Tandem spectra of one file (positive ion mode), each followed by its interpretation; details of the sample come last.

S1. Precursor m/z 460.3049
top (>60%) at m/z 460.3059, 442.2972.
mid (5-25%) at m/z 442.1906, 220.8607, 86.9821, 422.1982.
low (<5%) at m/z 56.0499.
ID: Tentative composition C27H42NO5+. RT = 96 s.
Structure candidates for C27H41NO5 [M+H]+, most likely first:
  CC1CNC2C(C1)OC1(CCC3(O)C4CC(=O)C5CC(O)CCC5(C)C4CC34OC14C)C2C (0.08)
  CC1C2C(CC3C4CC=C5CC(O)CCC5(C)C4CC(O)C32C)OC12CCC(C(=O)O)CN2 (0.03)
  something else (0.89)
Assigned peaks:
  56.0499 = C3H6N+
  442.2972 = C27H40NO4+ (loss of H2O)
  460.3059 = C27H42NO5+ (precursor)

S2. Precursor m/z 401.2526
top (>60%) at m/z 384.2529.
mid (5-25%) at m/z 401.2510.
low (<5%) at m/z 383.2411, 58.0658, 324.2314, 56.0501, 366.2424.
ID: Formula candidates: C21H37O7+ (score 0.87, explains 82%). The first would be C21H36O7 as [M+H]+. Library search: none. RT = 98 s

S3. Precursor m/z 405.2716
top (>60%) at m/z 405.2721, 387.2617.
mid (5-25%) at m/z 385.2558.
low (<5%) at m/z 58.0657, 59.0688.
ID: Mass differences fit H2O to 387.2617. Formula candidates: C21H38N2NaO4+ (score 0.15, explains 66%). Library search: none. RT = 102 s

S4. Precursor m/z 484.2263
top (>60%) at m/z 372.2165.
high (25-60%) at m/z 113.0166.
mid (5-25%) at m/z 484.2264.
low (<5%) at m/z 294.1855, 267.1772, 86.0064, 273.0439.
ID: Formula candidates: C26H34N3O4S+ (score 0.15, explains 100%). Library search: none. RT = 103 s

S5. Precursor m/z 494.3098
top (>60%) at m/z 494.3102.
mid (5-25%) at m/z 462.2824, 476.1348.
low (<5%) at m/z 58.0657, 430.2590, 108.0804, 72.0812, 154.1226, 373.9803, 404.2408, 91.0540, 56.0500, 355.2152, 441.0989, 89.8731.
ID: Tentative composition C27H44NO7+. RT = 106 s.
Structure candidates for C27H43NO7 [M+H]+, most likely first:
  CCN1CC2(COC)CCC(OC)C34C5CC6C(OC)CC7(OCOC7(C(OC)C23)C14)C5C6OC (0.30)
  CCN1CC2(COC)CCC(OC)C34C5CC6C(OC)CC(O)(C5C6OC(C)=O)C(C(OC)C23)C14 (0.08)
  CCN1CC2(COC)CCC(OC)C34C5CC6C(OC)CC(O)(C5C6OC)C(C(OC(C)=O)C23)C14 (0.04)
  something else (0.58)
Assigned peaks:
  56.0500 = C3H6N+
  58.0657 = C3H8N+
  72.0812 = C4H10N+
  91.0540 = C7H7+
  108.0804 = C7H10N+
  154.1226 = C9H16NO+
  404.2408 = C23H34NO5+ (loss of C4H10O2)
  430.2590 = C25H36NO5+ (loss of C2H8O2)
  462.2824 = C26H40NO6+ (loss of CH4O)
  494.3102 = C27H44NO7+ (precursor)

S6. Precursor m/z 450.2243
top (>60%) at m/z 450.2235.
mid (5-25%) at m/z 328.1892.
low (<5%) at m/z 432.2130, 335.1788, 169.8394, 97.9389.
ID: Mass differences fit H2O to 432.2130. Formula candidates: C20H37NO8P+ (score 0.64, explains 73%). The first would be C20H36NO8P as [M+H]+. Under C20H37NO8P+: main product ions: 432.2130 C20H35NO7P+, 335.1788 C19H28O3P+, 328.1892 C13H31NO6P+. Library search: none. RT = 109 s

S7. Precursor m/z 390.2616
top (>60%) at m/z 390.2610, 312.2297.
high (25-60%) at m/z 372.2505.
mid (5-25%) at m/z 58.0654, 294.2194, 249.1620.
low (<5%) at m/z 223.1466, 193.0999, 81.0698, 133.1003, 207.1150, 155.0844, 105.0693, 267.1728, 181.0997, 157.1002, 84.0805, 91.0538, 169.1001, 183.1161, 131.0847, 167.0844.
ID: Ion C23H36NO4+, likely [M+H]+ of C23H35NO4; structure open. RT = 110 s.
Assigned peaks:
  58.0654 = C3H8N+
  81.0698 = C6H9+
  133.1003 = C10H13+
  193.0999 = C15H13+ (loss of C8H23NO4)
  390.2610 = C23H36NO4+ (precursor)

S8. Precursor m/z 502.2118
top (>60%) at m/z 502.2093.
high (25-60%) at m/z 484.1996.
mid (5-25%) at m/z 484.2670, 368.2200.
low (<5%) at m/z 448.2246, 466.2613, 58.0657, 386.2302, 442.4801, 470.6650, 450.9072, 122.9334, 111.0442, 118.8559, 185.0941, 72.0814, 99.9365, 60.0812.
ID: Mass differences fit H2O to 484.1996. Low-mass fragments fit 58.0657 C3H8N+. Formula: undetermined. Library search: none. RT = 115 s

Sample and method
Instrument: LTQ Orbitrap
Preparation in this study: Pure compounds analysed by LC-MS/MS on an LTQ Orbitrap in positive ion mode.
Sample metadata: method: LTQ Orbitrap, positive mode; material: pure plant-isolated natural compound; run type: standard
Project: MSMS-Chooser-[PF078-Stds-01]
Tags: Natural produtcs, Plant isolated compounds, Pure compounds
